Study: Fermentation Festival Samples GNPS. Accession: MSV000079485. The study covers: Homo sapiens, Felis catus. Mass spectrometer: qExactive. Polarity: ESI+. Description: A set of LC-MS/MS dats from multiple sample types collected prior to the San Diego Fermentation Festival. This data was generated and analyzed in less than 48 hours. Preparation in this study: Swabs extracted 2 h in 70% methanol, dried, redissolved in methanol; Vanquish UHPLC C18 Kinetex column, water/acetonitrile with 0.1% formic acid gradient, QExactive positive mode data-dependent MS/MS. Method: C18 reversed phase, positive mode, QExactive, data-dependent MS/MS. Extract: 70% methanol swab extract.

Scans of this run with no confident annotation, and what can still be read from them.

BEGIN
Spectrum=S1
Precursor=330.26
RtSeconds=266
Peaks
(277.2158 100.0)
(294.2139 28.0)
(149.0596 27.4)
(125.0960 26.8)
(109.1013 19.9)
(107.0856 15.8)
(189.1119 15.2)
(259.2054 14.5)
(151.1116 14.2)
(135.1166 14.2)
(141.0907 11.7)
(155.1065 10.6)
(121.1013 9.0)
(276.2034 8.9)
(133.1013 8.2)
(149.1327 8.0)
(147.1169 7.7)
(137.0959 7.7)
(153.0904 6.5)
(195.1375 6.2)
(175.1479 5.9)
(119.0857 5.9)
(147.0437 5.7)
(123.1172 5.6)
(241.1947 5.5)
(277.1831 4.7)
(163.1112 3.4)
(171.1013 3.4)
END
Small ions: 125.0960 C8H13O+, 123.1172 C9H15+, 121.1013 C9H13+, 119.0857 C9H11+, 109.1013 C8H13+, 107.0856 C8H11+. No formula scored well. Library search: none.

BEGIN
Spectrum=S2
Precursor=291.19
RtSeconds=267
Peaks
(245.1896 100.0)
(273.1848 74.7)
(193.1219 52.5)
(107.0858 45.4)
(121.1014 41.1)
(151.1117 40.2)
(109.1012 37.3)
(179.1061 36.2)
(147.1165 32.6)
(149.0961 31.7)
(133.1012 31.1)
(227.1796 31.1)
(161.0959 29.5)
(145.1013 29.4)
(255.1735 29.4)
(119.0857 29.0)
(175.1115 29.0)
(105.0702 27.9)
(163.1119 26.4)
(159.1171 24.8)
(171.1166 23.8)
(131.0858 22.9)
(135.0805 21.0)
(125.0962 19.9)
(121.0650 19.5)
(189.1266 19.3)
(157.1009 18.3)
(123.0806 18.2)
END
Small ions: 171.1166 C13H15+, 159.1171 C12H15+, 157.1009 C12H13+, 147.1165 C11H15+, 145.1013 C11H13+, 133.1012 C10H13+, 131.0858 C10H11+, 125.0962 C8H13O+, 121.1014 C9H13+, 119.0857 C9H11+, 109.1012 C8H13+, 107.0858 C8H11+, 105.0702 C8H9+. No formula scored well. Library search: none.

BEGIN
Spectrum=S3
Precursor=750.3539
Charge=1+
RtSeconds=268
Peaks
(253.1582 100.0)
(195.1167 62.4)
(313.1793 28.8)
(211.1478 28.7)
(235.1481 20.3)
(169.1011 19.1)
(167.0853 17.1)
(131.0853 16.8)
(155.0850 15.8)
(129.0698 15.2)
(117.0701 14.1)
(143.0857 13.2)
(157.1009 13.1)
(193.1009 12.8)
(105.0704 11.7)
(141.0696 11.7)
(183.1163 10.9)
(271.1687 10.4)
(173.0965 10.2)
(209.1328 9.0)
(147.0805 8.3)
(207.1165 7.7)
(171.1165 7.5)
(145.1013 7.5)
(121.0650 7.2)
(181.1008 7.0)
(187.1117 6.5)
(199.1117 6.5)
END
Small ions: 171.1165 C13H15+, 169.1011 C13H13+, 157.1009 C12H13+, 155.0850 C12H11+, 145.1013 C11H13+, 143.0857 C11H11+, 141.0696 C11H9+, 131.0853 C10H11+, 129.0698 C10H9+, 121.0650 C8H9O+, 117.0701 C9H9+, 105.0704 C8H9+. No formula scored well. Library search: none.

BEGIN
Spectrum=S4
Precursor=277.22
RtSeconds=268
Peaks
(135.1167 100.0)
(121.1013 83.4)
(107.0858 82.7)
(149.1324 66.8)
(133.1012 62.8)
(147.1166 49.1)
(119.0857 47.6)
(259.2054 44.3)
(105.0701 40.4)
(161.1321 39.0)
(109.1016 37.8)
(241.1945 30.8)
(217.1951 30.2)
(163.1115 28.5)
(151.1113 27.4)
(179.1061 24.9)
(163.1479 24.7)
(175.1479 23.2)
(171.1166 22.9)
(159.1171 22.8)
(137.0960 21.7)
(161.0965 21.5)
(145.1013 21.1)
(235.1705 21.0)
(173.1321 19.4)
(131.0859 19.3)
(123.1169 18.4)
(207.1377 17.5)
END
No formula scored well. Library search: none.

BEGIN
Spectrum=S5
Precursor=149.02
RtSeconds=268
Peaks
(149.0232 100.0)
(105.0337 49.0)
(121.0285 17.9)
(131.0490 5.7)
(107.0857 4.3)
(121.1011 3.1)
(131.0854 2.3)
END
No formula scored well. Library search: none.

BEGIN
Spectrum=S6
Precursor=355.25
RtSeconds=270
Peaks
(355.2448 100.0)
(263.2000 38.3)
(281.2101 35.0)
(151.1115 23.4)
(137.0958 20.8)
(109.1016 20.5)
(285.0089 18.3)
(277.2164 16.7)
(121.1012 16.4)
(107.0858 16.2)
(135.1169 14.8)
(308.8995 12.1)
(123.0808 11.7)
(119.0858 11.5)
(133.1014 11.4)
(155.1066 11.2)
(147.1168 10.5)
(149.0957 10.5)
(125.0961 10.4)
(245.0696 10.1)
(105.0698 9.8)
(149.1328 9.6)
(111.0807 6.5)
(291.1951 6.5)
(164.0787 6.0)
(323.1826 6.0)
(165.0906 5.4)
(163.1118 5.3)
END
Small ions: 163.1118 C11H15O+, 155.1066 C9H15O2+, 151.1115 C10H15O+, 149.1328 C11H17+, 147.1168 C11H15+, 137.0958 C9H13O+, 135.1169 C10H15+, 133.1014 C10H13+, 125.0961 C8H13O+, 123.0808 C8H11O+, 121.1012 C9H13+, 119.0858 C9H11+, 111.0807 C7H11O+, 109.1016 C8H13+, 107.0858 C8H11+, 105.0698 C8H9+. No formula scored well. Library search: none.

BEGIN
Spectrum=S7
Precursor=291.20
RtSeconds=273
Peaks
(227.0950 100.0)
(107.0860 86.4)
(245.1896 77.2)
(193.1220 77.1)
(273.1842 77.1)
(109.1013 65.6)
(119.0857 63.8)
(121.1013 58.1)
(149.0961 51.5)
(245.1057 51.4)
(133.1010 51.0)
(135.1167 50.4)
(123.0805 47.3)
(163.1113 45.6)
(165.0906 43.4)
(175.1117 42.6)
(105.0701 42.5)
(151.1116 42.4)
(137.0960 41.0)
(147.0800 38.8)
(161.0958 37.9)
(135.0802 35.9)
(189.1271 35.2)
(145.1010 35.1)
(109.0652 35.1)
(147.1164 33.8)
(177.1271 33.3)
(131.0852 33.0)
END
No formula scored well. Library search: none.

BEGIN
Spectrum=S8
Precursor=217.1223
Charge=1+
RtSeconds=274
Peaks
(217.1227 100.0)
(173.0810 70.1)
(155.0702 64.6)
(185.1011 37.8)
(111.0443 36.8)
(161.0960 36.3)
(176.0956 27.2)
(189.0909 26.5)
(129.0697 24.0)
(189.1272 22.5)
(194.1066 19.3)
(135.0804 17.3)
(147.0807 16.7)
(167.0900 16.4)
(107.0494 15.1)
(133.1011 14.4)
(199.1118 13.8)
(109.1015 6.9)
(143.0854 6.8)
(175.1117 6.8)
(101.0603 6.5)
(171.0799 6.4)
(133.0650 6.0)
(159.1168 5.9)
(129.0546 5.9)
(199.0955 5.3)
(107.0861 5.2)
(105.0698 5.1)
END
Small ions: 159.1168 C12H15+, 143.0854 C11H11+, 135.0804 C9H11O+, 133.1011 C10H13+, 129.0697 C10H9+, 111.0443 C6H7O2+, 109.1015 C8H13+, 107.0861 C8H11+, 107.0494 C7H7O+, 105.0698 C8H9+, 101.0603 C5H9O2+. No formula scored well. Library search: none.
